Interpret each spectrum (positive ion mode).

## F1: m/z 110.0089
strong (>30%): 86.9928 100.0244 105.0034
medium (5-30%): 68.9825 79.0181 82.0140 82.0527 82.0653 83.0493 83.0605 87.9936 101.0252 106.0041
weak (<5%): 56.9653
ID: Reads as magnesium adduct ion (MgC3H4NO2+). tR 0.2 min.

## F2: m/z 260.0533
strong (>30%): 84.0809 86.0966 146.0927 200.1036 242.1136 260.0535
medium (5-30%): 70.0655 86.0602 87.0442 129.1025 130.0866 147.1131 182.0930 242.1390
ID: Best ion formula, uncertain: C6H15NO8P+. This scan alone may not settle the call. tR 0.3 min.

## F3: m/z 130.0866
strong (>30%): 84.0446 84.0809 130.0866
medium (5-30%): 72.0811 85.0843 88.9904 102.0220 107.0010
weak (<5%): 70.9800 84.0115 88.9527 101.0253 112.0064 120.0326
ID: C6H12NO2+; most likely C6H11NO2 as [M+H]+. No structure assigned. This scan alone may not settle the call. tR 0.2 min.
Possible structures for C6H11NO2 [M+H]+ (probability): 2-iminohexanoic acid, CCCCC(=N)C(=O)O (0.08); 2-imino-3-methylpentanoic acid, CCC(C)C(=N)C(=O)O (0.06); not listed (0.86)
Peak assignments: 72.0811 C4H10N+ loss of C2H2O2; 84.0446 C4H6NO+ loss of C2H6O; 84.0809 C5H10N+ loss of CH2O2; 130.0866 precursor

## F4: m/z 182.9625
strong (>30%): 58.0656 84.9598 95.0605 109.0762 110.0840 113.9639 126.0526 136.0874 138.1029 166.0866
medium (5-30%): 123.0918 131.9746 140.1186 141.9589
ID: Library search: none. No confident formula. tR 0.2 min.

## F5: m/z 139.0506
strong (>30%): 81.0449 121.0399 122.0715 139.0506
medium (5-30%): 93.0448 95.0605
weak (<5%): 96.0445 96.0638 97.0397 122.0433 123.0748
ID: [M+H]+ of C6H6N2O2; best candidate, uncertain: Urocanic acid, O=C(O)C=Cc1cnc[nH]1. tR 0.3 min.
Possible structures for C6H6N2O2 [M+H]+ (probability): Urocanic acid, O=C(O)C=Cc1cnc[nH]1 (0.64); not listed (0.36)
Peak assignments: 81.0449 C4H5N2+ loss of C2H2O2; 93.0448 C5H5N2+ loss of CH2O2; 95.0605 C5H7N2+ loss of CO2; 96.0445 C5H6NO+ loss of HNCO; 121.0399 C6H5N2O+ loss of H2O; 139.0506 precursor

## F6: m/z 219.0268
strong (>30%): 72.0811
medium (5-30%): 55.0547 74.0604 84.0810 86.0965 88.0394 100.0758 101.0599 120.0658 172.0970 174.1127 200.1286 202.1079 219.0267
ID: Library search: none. No confident formula. By mass alone: 88.0394 C3H6NO2+, 74.0604 C3H8NO+. tR 0.3 min.

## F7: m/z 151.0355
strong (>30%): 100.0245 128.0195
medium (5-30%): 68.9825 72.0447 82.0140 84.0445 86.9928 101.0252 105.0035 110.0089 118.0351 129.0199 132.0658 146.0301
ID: Reads as magnesium adduct ion (MgC5H7N2O2+). tR 0.2 min.

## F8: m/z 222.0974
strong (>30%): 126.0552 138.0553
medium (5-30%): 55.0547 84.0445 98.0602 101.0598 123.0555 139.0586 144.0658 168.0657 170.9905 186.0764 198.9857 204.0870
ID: Likely N-acetylglucosamine, CC(=O)NC1C(O)OC(CO)C(O)C1O or a close isomer (C8H15NO6, [M+H]+). Likely class: Organooxygen compounds. tR 0.3 min.
Peak assignments: 55.0547 C4H7+ loss of C4H9NO6; 84.0445 C4H6NO+ loss of C4H10O5; 98.0602 C5H8NO+ loss of C3H8O5; 101.0598 C5H9O2+ loss of C3H7NO4; 126.0552 C6H8NO2+ loss of C2H8O4; 138.0553 C7H8NO2+ loss of CH8O4; 144.0658 C6H10NO3+ loss of C2H6O3; 168.0657 C8H10NO3+ loss of 3 H2O; 186.0764 C8H12NO4+ loss of 2 H2O; 204.0870 C8H14NO5+ loss of H2O

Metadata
Sample origin: Homo sapiens
MS platform: Q Exactive
Study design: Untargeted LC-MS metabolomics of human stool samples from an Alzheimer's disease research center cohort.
Material: stool
Project: U19 Stanford ADRC Samples
Repository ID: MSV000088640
